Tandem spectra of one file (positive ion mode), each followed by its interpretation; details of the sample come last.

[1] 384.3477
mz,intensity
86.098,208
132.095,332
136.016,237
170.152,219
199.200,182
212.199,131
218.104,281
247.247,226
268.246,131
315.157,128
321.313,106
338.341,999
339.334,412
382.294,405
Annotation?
Tentative composition C23H46NO3+. Retention 7.8 min.

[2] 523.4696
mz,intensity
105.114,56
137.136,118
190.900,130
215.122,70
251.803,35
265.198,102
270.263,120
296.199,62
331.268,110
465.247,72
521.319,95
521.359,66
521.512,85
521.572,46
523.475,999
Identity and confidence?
Composition C33H63O4+; not identified further. Another ion of the same compound would help confirm this. Retention 8.8 min.

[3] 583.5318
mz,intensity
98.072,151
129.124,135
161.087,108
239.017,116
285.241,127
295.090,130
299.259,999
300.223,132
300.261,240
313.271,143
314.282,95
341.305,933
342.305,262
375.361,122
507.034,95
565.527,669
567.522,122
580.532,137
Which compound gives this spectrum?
Tentative composition C36H71O5+. Retention 9.6 min.
Peak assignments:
341.305 C21H41O3+
313.271 C19H37O3+
299.259 C18H35O3+
285.241 C17H33O3+

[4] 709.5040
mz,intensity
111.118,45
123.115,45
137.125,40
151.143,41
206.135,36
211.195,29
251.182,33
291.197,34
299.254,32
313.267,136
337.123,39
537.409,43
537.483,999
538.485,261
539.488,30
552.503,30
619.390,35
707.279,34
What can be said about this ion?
Likely formula C37H73O10P ([M+H]+, ion C37H74O10P+). Class: Glycerophospholipids. Retention 9.1 min.
Peak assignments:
123.115 C9H15+

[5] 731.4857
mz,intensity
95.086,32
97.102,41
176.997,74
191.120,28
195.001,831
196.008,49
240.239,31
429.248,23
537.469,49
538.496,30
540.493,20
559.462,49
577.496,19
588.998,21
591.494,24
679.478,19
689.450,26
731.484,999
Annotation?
Likely formula C37H73O10P ([M+Na]+, ion C37H73NaO10P+). Class: Glycerophospholipids. Retention 9.1 min.
Peak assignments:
731.484 precursor
195.001 C3H9NaO6P+
97.102 C7H13+

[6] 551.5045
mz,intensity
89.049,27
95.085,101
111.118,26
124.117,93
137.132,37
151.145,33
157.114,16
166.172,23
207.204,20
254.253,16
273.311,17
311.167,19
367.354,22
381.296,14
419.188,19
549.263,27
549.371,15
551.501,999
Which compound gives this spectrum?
Tentative composition C35H67O4+. A better scan would help confirm this. Retention 9.0 min.

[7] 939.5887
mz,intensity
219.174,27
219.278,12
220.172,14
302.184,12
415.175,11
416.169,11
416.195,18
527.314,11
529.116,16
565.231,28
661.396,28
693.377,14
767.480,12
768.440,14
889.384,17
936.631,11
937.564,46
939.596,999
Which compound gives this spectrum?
Tentative composition C56H84NaO10+. Another ion of the same compound would help confirm this. Retention 8.8 min.

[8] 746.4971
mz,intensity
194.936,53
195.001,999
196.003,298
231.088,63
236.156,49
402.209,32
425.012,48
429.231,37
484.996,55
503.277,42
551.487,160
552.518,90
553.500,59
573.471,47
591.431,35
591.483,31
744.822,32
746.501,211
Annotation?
Formula candidates: C39H73NO10P+, score 0.19. Retention 8.1 min.

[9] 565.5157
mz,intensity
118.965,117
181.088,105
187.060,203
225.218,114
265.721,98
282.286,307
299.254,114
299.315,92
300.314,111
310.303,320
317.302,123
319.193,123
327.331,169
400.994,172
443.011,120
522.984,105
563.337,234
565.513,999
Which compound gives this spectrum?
Tentative composition C36H69O4+. Another ion of the same compound would help confirm this. Some main peaks are unassigned, so the spectrum may be mixed. Retention 9.6 min.

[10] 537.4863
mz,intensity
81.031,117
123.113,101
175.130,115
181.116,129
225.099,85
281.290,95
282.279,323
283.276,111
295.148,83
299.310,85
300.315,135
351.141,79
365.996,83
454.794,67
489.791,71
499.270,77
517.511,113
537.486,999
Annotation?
Tentative composition C34H65O4+. Another ion of the same compound would help confirm this. Retention 9.0 min.

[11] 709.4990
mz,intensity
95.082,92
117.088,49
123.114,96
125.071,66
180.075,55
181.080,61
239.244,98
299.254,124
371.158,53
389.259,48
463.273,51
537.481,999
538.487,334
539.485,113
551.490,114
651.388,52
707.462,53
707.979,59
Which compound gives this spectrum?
Likely formula C37H73O10P ([M+H]+, ion C37H74O10P+). Class: Glycerophospholipids. Retention 9.8 min.
Peak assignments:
299.254 C18H35O3+

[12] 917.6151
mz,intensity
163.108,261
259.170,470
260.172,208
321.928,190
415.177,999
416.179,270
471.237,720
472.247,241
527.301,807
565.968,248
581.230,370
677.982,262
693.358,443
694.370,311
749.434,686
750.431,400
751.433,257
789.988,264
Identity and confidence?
Tentatively CC(C)(C)c1cc(CCC(=O)OCC(CO)(COC(=O)CCc2cc(C(C)(C)C)c(O)c(C(C)(C)C)c2)COC(=O)CCc2cc(C(C)(C)C)c(O)c(C(C)(C)C)c2)cc(C(C)(C)C)c1O (C56H84O10, [M+H]+). A better scan would help confirm this. Retention 8.8 min.
Candidates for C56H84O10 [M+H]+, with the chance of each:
CC(C)(C)c1cc(CCC(=O)OCC(CO)(COC(=O)CCc2cc(C(C)(C)C)c(O)c(C(C)(C)C)c2)COC(=O)CCc2cc(C(C)(C)C)c(O)c(C(C)(C)C)c2)cc(C(C)(C)C)c1O, p=0.60
other, p=0.40
Peak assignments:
751.433 C44H63O10+
693.358 C40H53O10+
581.230 C32H37O10+
527.301 C31H43O7+
471.237 C27H35O7+
415.177 C23H27O7+
259.170 C17H23O2+

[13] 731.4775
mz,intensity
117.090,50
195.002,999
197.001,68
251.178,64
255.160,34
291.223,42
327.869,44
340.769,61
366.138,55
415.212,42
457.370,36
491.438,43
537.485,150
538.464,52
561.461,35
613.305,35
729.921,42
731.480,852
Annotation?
Tentative composition C37H73NaO10P+. Retention 8.5 min.
Peak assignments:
731.480 precursor
415.212 C17H36O9P+
195.002 C3H9NaO6P+
117.090 C6H13O2+

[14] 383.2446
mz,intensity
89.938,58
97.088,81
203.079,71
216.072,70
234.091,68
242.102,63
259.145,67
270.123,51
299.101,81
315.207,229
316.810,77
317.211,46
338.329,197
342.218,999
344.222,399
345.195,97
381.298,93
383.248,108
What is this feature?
Formula candidates: C22H31N4O2+, score 0.08. Retention 9.0 min.

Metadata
Sample origin: Staphylococcus aureus
MS platform: maXis
Material: bacterial isolate extract
Extract: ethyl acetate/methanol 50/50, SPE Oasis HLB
Clinical group: atopic dermatitis
Project: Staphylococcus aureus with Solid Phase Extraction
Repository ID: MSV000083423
